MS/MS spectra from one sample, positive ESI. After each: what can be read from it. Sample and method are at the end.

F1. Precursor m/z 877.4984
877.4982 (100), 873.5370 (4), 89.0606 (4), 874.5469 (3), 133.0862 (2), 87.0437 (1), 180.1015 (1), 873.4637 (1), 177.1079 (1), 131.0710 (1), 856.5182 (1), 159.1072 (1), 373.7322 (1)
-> Tentative composition C38H78NaO20+. This ion alone may not settle the call. RT = 199 s

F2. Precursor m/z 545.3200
89.0599 (100, C4H9O2+), 133.0854 (90), 177.1127 (35, C8H17O4+), 87.0445 (16, C4H7O2+), 243.1227 (16, C12H19O5+), 134.0898 (14), 283.1765 (14), 239.1492 (13, C10H23O6+), 294.1691 (11), 327.1948 (11), 534.7937 (10), 195.1222 (10, C8H19O5+), 371.2262 (9, C16H35O9+), 542.2780 (9), 197.1202 (9), 415.2562 (8), 542.7823 (8), 534.2960 (8)
-> Likely formula C24H48O13 ([M+H]+, ion C24H49O13+). A better scan would help confirm this. RT = 196 s.
Possible structures for C24H48O13 [M+H]+ (probability): CC(=O)OCCOCCOCCOCCOCCOCCOCCOCCOCCOCCOCCO (in silico): 14%; none of these: 86%

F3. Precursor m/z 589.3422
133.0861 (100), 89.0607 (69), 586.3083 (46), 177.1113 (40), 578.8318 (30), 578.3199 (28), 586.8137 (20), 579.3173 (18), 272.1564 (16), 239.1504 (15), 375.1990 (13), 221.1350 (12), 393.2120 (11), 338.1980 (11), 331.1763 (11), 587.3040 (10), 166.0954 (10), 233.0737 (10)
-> The ion is C26H53O14+. A better scan would help confirm this. RT = 200 s

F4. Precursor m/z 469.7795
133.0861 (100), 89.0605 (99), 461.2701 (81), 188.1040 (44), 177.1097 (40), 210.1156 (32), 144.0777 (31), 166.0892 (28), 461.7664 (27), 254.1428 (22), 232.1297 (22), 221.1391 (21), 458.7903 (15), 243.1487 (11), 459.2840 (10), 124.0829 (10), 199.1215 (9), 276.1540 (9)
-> Low-mass fragments fit 89.0605 C4H9O2+. RT = 202 s

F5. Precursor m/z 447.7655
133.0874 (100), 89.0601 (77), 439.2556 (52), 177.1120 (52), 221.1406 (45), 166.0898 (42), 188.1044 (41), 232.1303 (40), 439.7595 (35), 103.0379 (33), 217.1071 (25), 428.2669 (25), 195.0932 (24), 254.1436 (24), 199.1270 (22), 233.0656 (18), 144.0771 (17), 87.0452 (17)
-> Low-mass fragments fit 103.0379 C4H7O3+, 89.0601 C4H9O2+. RT = 200 s

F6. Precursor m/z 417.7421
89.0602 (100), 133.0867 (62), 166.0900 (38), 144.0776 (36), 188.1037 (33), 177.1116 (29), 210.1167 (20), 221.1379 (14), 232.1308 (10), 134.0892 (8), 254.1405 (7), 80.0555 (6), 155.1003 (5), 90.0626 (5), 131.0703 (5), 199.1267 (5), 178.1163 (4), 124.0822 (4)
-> Low-mass fragments fit 131.0703 C6H11O3+, 89.0602 C4H9O2+. RT = 196 s

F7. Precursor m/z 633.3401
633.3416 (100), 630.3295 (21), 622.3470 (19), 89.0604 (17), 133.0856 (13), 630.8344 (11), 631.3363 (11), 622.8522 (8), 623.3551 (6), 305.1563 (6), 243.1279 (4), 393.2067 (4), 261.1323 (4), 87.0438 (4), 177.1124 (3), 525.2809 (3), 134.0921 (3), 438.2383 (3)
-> Low-mass fragments fit 89.0604 C4H9O2+, 87.0438 C4H7O2+. RT = 203 s

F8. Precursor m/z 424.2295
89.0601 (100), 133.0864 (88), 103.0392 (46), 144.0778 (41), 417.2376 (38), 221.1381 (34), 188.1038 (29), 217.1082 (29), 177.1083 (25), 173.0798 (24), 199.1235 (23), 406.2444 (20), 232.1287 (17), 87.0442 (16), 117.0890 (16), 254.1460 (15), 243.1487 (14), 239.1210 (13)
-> Low-mass fragments fit 103.0392 C4H7O3+, 89.0601 C4H9O2+, 87.0442 C4H7O2+. RT = 197 s

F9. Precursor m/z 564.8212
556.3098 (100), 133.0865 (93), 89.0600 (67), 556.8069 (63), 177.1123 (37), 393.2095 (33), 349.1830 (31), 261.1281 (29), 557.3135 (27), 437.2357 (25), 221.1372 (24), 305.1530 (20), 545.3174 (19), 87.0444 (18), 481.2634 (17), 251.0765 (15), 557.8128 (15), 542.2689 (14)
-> Low-mass fragments fit 89.0600 C4H9O2+, 87.0444 C4H7O2+. RT = 197 s

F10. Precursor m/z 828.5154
828.5165 (100, C36H78NO19+ (precursor)), 133.0861 (36), 89.0596 (26, C4H9O2+), 177.1113 (15, C8H17O4+), 811.4886 (12, C36H75O19+ (loss of NH3)), 134.0901 (6), 131.0720 (4), 812.4906 (4), 397.2510 (3, C29H33O+), 117.0919 (2), 578.2582 (2), 731.7594 (2), 826.4100 (2), 802.7855 (2), 219.1216 (2, C10H19O5+), 87.0432 (2, C4H7O2+), 725.9521 (2), 441.2746 (2)
-> Tentatively OCCOCCOCCOCCOCCOCCOCCOCCOCCOCCOCCOCCOCCOCCOCCOCCOCCOCCO (C36H74O19, [M+NH4]+). Likely class: Organooxygen compounds. RT = 196 s.
Possible structures for C36H74O19 [M+NH4]+ (probability): OCCOCCOCCOCCOCCOCCOCCOCCOCCOCCOCCOCCOCCOCCOCCOCCOCCOCCO: 61%; none of these: 39%

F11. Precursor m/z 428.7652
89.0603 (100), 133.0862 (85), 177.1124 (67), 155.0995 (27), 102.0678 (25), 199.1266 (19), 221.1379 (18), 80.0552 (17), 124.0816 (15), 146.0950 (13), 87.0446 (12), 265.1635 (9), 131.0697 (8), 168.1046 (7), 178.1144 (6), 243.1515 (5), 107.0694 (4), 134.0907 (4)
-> Low-mass fragments fit 89.0603 C4H9O2+, 87.0446 C4H7O2+. RT = 199 s

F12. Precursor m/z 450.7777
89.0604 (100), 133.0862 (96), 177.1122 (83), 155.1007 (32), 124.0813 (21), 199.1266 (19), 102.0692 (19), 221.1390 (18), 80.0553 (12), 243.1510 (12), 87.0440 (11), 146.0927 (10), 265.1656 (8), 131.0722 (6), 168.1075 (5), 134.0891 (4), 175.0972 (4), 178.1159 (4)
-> Low-mass fragments fit 89.0604 C4H9O2+, 87.0440 C4H7O2+. RT = 202 s

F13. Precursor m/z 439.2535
89.0602 (100, C4H9O2+), 133.0859 (80), 188.1034 (53), 177.1131 (53), 166.0914 (35), 144.0787 (34), 221.1386 (23, C10H21O5+), 210.1188 (21), 232.1290 (20), 439.2495 (16, C20H39O10+ (precursor)), 243.1534 (14), 428.2663 (11), 199.1247 (9), 283.1744 (9, C12H27O7+), 254.1416 (9), 155.1018 (7), 437.2798 (7), 428.7631 (7)
-> Tentative composition C20H39O10+. A better scan would help confirm this. RT = 200 s

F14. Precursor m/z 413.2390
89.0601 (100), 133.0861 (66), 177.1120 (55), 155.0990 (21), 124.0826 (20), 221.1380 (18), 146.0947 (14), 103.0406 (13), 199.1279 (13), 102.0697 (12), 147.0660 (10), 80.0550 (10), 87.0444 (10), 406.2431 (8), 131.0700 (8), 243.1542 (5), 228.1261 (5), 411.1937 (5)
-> Probably not a sample metabolite as such: magnesium adduct ion, MgC15H39N3O6S+. RT = 197 s

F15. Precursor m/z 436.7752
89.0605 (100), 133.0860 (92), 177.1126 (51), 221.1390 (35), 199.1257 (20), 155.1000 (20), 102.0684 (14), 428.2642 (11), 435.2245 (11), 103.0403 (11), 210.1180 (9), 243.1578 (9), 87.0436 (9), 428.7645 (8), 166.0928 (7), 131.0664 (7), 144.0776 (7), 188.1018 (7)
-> Low-mass fragments fit 89.0605 C4H9O2+, 87.0436 C4H7O2+. RT = 200 s

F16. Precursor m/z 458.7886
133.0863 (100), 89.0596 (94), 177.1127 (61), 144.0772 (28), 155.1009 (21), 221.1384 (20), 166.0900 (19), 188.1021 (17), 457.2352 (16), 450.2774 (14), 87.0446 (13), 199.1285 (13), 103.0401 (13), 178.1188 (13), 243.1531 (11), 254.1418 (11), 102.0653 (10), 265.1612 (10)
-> Low-mass fragments fit 102.0653 C3H8N3O+, 89.0596 C4H9O2+, 87.0446 C4H7O2+. RT = 203 s

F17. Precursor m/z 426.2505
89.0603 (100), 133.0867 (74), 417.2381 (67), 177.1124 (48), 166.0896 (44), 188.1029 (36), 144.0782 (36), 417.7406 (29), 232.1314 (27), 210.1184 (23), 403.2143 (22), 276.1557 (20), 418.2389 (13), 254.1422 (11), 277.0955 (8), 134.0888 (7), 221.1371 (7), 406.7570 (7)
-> Low-mass fragments fit 89.0603 C4H9O2+. RT = 195 s

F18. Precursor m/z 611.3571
89.0599 (100), 133.0865 (92), 177.1127 (35), 608.3140 (29), 608.8179 (28), 600.8380 (19), 609.3273 (18), 327.2027 (17, C14H31O8+), 600.3362 (15), 601.3284 (13), 155.0718 (12), 87.0445 (11, C4H7O2+), 239.1458 (11), 199.0965 (10, C10H15O4+), 287.1462 (10, C12H24NaO6+), 261.1322 (9, C12H21O6+), 250.1407 (9), 316.1808 (8)
-> Tentative composition C34H52NaO8+. A better scan would help confirm this. RT = 202 s

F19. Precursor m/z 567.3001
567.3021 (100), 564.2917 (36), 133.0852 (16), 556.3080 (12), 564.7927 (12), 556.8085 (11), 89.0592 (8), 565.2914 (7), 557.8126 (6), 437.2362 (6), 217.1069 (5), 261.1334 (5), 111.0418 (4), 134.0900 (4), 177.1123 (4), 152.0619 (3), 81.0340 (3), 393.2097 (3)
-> Low-mass fragments fit 89.0592 C4H9O2+, 81.0340 C5H5O+. RT = 197 s

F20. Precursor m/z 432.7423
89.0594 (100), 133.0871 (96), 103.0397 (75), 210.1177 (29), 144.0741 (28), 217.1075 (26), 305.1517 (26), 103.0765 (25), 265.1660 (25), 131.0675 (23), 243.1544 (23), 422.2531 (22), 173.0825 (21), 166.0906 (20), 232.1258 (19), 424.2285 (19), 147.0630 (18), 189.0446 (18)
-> Low-mass fragments fit 103.0397 C4H7O3+, 89.0594 C4H9O2+. RT = 198 s

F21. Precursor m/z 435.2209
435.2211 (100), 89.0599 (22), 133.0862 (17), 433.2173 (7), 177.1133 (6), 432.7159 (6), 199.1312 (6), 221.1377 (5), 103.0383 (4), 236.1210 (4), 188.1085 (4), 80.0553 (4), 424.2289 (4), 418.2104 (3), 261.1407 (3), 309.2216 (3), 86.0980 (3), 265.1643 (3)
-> Low-mass fragments fit 103.0383 C4H7O3+, 89.0599 C4H9O2+. RT = 197 s

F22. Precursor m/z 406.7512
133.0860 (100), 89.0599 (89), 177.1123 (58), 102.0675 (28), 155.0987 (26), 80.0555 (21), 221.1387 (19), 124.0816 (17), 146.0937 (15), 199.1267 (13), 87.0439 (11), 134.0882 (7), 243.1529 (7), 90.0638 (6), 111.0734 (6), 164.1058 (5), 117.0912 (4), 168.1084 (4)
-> Low-mass fragments fit 89.0599 C4H9O2+, 87.0439 C4H7O2+. RT = 196 s

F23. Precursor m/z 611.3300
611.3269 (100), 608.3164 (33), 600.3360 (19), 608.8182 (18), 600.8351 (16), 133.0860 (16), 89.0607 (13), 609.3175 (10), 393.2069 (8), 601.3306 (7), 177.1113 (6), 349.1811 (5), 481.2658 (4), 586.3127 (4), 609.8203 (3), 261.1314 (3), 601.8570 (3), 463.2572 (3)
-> No annotation. RT = 201 s

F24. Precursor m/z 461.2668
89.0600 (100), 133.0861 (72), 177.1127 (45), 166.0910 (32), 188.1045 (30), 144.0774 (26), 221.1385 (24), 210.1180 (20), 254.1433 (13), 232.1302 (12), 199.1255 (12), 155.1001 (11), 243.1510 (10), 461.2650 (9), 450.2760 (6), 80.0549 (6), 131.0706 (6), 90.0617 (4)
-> Low-mass fragments fit 131.0706 C6H11O3+, 89.0600 C4H9O2+. RT = 202 s

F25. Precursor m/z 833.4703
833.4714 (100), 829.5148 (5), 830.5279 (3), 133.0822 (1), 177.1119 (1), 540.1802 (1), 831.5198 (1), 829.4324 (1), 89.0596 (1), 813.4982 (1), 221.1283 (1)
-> Tentative composition C36H74NaO19+. This ion alone may not settle the call. RT = 196 s

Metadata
Organism or sample type: Homo sapiens
Mass spectrometer: maXis
Study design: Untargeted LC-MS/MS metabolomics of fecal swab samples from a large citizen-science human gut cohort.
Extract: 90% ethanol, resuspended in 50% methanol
Material: feces
Clinical group: unhealthy (not otherwise specified)
Project: AmericanGut3K dataset
